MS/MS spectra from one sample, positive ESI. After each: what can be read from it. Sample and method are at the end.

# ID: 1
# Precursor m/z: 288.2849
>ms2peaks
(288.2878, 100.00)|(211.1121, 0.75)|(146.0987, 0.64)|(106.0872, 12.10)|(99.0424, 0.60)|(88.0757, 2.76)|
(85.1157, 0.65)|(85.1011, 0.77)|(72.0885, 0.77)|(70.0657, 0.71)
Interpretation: Low-mass fragments fit 88.0757 C4H10NO+, 85.1011 C6H13+, 70.0657 C4H8N+. No confident formula. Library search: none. Retention 78 s.

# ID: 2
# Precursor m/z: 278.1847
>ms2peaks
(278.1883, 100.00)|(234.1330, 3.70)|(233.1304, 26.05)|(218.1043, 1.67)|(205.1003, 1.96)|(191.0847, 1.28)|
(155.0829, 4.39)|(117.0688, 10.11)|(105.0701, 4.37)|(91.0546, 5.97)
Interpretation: Formula candidates: C15H24N3O2+ 0.08. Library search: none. Retention 86 s.

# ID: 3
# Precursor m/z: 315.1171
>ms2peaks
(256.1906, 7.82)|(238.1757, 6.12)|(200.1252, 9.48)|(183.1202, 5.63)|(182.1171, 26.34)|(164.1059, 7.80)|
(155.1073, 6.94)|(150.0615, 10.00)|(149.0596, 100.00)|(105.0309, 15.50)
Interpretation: Formula candidates: C11H20N2NaO7+ 0.09. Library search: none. Retention 143 s.

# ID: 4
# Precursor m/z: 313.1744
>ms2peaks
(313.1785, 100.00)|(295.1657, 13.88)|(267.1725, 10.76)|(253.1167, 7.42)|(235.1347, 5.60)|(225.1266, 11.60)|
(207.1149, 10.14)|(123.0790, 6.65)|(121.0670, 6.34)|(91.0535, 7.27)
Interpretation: Mass differences fit H2O to 295.1657. No confident formula. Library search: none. Retention 279 s.

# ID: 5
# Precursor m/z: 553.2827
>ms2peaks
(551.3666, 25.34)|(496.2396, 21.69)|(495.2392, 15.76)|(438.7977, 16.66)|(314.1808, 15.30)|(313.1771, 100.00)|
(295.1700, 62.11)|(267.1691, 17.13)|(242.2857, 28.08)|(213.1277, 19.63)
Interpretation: Best ion formula, uncertain: C32H41O8+. This ion alone may not settle the call. Retention 296 s.

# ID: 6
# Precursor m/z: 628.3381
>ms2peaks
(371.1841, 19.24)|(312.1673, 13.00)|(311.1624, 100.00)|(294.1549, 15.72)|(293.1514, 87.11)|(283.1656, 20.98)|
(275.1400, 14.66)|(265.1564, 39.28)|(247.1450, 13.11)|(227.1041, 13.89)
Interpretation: Formula candidates: C35H51NO7P+ 0.15. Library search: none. Retention 388 s.

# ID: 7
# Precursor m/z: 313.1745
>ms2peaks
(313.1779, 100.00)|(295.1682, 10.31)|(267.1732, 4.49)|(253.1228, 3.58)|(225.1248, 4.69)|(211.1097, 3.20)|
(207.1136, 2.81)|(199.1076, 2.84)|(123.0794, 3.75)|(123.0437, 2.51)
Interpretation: No confident formula. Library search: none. Retention 394 s.

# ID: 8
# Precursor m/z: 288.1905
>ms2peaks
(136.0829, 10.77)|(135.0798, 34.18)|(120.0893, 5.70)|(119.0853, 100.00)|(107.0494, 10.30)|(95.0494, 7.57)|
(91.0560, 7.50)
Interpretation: Formula candidates: C13H26N3O4+ 0.38. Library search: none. Retention 435 s.

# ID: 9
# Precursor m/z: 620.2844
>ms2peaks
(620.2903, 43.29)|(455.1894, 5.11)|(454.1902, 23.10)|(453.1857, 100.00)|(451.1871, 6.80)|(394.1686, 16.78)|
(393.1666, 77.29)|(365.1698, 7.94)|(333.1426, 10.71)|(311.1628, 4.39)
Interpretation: Formula candidates: C35H42NO9+ 0.22. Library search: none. Retention 441 s.

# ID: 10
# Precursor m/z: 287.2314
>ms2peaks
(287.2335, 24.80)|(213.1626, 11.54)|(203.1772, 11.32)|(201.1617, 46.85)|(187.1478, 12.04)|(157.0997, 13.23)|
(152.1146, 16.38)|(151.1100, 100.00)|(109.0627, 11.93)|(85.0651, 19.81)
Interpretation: Formula candidates: C15H31N2O3+ 0.28. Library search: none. Retention 463 s.

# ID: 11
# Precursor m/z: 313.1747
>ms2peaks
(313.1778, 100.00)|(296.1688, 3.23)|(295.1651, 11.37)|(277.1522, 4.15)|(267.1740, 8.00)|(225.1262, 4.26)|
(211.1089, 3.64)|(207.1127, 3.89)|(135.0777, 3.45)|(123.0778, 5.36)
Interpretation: Mass differences fit H2O to 295.1651, 2 H2O to 277.1522. No confident formula. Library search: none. Retention 466 s.

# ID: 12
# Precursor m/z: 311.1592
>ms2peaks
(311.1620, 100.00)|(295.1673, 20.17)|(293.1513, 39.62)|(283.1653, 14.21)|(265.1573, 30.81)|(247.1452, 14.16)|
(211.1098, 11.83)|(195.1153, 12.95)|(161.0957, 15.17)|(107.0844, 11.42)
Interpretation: Mass differences fit CO to 283.1653, CH2O2 + H2O to 247.1452. Formula candidates: C13H28O6P+ 0.42. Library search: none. Retention 487 s.

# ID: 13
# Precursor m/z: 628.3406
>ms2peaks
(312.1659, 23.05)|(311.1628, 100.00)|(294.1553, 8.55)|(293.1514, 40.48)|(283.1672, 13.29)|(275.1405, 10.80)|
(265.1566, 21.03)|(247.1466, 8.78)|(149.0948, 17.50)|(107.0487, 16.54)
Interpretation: Ion C35H50NO9+, likely [M+NH4]+ of C35H46O9; structure open. This scan alone may not settle the call. Estimated probability 0.79. Retention 488 s.
Assigned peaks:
  107.0487 = C7H7O+
  149.0948 = C10H13O+
  247.1466 = C19H19+
  265.1566 = C19H21O+
  275.1405 = C20H19O+
  283.1672 = C19H23O2+
  293.1514 = C20H21O2+
  311.1628 = C20H23O3+

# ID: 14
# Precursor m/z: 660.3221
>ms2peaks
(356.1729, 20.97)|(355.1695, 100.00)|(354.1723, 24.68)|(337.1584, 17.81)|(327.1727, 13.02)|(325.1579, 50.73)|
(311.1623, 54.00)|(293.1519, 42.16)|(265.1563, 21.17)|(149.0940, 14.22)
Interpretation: Formula candidates: C31H50NO14+ 0.25. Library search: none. Retention 489 s.

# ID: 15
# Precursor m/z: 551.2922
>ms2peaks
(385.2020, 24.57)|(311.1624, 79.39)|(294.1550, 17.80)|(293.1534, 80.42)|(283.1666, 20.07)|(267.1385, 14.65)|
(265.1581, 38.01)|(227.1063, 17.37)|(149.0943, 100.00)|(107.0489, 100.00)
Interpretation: Best ion formula, uncertain: C31H44NaO7+. This ion alone may not settle the call. Estimated probability 0.67. Retention 492 s.
Assigned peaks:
  107.0489 = C7H7O+
  267.1385 = C18H19O2+

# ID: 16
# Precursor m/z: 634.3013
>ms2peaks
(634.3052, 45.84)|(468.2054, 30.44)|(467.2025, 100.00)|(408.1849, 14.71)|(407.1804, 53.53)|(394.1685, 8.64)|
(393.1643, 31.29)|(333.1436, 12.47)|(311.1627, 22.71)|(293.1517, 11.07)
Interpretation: Best ion formula, uncertain: C36H44NO9+. This scan alone may not settle the call. Estimated probability 0.73. Retention 494 s.
Assigned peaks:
  293.1517 = C20H21O2+
  311.1627 = C20H23O3+
  393.1643 = C24H25O5+
  407.1804 = C25H27O5+
  467.2025 = C27H31O7+
  634.3052 = precursor

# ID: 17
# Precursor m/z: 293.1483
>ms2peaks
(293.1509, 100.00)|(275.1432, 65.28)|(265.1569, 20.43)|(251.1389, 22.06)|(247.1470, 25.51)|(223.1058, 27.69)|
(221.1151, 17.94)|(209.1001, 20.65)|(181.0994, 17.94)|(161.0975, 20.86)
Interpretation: Mass differences fit C2H2O to 251.1389. No confident formula. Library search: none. Retention 503 s.

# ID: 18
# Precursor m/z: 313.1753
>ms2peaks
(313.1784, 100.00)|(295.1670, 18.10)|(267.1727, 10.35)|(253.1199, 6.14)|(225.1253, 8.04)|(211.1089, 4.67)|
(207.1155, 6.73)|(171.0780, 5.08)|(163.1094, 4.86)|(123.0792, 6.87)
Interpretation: Formula candidates: C15H25N2O5+ 0.84. Top candidate: [M+H]+ of C15H24N2O5. Assuming C15H25N2O5+: fragment formulas: 295.1670 C15H23N2O4+, 267.1727 C14H23N2O3+, 253.1199 C12H17N2O4+, 225.1253 C11H17N2O3+, 211.1089 C10H15N2O3+, 171.0780 C7H11N2O3+, 123.0792 C8H11O+. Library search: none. Retention 504 s.

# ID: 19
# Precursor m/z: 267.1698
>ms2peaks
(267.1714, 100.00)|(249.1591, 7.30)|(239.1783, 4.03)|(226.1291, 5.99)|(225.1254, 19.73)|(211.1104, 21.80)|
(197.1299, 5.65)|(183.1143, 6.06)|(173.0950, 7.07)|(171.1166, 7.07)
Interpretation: Mass differences fit H2O to 249.1591. No confident formula. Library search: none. Retention 512 s.

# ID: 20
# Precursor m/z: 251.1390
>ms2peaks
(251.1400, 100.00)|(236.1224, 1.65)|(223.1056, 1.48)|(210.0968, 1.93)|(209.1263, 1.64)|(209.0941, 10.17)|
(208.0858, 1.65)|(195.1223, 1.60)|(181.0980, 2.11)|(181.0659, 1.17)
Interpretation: Mass differences fit C2H4 to 223.1056, C2H2O to 209.1263. Formula candidates: C13H19N2O3+ 0.24. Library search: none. Retention 517 s.

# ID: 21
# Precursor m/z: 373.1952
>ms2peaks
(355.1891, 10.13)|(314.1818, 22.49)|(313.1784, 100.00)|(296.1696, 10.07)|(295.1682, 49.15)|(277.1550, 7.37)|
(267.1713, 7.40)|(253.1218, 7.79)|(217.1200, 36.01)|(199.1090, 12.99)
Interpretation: Best ion formula, uncertain: C22H29O5+. Estimated probability 0.55. Retention 523 s.
Assigned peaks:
  199.1090 = C14H15O+
  217.1200 = C14H17O2+
  253.1218 = C17H17O2+
  267.1713 = C19H23O+
  277.1550 = C20H21O+ (loss of C2H8O4)
  295.1682 = C20H23O2+ (loss of C2H6O3)
  313.1784 = C20H25O3+ (loss of C2H4O2)
  355.1891 = C22H27O4+ (loss of H2O)

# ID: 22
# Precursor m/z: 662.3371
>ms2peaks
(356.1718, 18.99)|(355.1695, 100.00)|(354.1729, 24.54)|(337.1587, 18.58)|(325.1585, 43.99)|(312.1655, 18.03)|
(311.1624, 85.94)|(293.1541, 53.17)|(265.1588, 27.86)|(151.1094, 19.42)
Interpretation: Formula candidates: C31H52NO14+ 0.24. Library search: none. Retention 530 s.

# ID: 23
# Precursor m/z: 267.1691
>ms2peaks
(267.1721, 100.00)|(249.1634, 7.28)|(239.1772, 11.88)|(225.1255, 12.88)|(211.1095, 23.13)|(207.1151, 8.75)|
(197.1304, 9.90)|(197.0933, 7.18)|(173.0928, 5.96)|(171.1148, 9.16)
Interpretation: Formula candidates: C14H23N2O3+ 0.25. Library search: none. Retention 535 s.

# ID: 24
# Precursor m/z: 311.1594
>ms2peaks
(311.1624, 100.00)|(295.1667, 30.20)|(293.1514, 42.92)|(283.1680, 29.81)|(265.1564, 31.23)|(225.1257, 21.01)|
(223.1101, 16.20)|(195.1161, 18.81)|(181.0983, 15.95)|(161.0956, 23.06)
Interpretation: Formula candidates: C13H28O6P+ 0.42. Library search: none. Retention 548 s.

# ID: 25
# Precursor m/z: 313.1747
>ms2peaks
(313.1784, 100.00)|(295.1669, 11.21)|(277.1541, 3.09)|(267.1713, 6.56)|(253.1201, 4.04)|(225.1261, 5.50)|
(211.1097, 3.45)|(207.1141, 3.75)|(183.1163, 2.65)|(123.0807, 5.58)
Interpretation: Mass differences fit 2 H2O to 277.1541, CH2O2 to 267.1713. Formula candidates: C15H25N2O5+ 0.80. Top candidate: [M+H]+ of C15H24N2O5. Assuming C15H25N2O5+: fragments: 295.1669 C15H23N2O4+, 277.1541 C15H21N2O3+, 267.1713 C14H23N2O3+, 253.1201 C12H17N2O4+, 211.1097 C10H15N2O3+, 207.1141 C11H15N2O2+, 183.1163 C14H15+, 123.0807 C8H11O+. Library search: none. Retention 550 s.

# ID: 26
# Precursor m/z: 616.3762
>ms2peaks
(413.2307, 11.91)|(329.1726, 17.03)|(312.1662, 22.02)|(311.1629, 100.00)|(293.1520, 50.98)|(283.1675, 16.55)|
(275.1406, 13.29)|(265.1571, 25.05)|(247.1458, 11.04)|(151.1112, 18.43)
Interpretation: Formula candidates: C35H55NO6P+ 0.28. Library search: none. Retention 552 s.

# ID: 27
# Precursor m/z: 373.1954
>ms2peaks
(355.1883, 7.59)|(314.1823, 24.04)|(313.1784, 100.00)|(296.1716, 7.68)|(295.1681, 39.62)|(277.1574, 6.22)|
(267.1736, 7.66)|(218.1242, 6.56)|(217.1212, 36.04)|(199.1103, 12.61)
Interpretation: Best ion formula, uncertain: C22H29O5+. Estimated probability 0.55. Retention 558 s.
Assigned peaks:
  199.1103 = C14H15O+
  217.1212 = C14H17O2+
  267.1736 = C19H23O+
  277.1574 = C20H21O+ (loss of C2H8O4)
  295.1681 = C20H23O2+ (loss of C2H6O3)
  313.1784 = C20H25O3+ (loss of C2H4O2)
  355.1883 = C22H27O4+ (loss of H2O)

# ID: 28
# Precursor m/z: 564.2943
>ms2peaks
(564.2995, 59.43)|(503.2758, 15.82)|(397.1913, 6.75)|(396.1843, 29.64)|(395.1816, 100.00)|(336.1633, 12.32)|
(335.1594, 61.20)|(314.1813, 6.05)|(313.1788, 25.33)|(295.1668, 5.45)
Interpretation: Best ion formula, uncertain: C31H43NNaO7+. This ion alone may not settle the call. Estimated probability 0.58. Retention 568 s.
Assigned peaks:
  335.1594 = C20H24NaO3+
  503.2758 = C30H40NaO5+ (loss of CH3NO2)

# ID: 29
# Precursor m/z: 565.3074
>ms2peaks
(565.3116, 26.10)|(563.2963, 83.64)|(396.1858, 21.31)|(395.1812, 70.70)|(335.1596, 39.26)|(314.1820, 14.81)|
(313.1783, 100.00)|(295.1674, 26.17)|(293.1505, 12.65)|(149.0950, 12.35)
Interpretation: Formula candidates: C34H46O5P+ 0.14. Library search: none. Retention 570 s.

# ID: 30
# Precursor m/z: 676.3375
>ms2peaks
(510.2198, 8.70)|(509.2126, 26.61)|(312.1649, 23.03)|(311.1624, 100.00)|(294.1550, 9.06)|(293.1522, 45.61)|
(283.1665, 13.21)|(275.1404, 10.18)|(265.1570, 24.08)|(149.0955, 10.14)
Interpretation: Formula candidates: C28H54NO17+ 0.36. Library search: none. Retention 573 s.

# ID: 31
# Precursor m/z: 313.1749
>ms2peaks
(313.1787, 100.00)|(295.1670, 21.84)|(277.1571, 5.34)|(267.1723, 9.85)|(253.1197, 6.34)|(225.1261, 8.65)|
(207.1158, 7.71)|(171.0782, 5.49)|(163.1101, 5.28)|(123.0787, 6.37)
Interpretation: Formula candidates: C13H30O6P+ 0.19; C18H26NaO3+ 0.09. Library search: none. Retention 576 s.

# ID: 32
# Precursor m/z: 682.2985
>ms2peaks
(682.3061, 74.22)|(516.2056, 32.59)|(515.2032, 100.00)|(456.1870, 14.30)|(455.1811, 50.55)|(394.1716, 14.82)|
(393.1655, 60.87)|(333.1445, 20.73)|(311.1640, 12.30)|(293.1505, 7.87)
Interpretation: Best ion formula, uncertain: C38H45NNaO9+. This ion alone may not settle the call. Estimated probability 0.67. Retention 580 s.

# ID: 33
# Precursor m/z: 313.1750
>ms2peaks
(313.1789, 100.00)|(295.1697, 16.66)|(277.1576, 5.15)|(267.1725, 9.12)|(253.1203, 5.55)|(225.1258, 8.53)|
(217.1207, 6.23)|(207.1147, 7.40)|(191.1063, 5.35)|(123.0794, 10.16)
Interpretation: No confident formula. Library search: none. Retention 602 s.

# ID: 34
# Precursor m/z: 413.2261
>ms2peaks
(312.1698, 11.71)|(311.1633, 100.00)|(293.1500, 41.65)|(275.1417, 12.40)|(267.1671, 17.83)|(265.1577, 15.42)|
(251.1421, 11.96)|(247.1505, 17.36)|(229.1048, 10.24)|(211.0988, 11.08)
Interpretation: Mass differences fit C6H10O4 to 267.1671. No confident formula. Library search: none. Retention 608 s.

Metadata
Organism or sample type: Euphorbia lathyris
Instrument: Maxis II q-TOF
Preparation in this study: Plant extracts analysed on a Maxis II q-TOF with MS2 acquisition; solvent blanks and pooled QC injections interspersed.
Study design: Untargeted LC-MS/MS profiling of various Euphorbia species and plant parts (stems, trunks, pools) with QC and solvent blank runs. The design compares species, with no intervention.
Material: stem
Data set: Various plant parts
MassIVE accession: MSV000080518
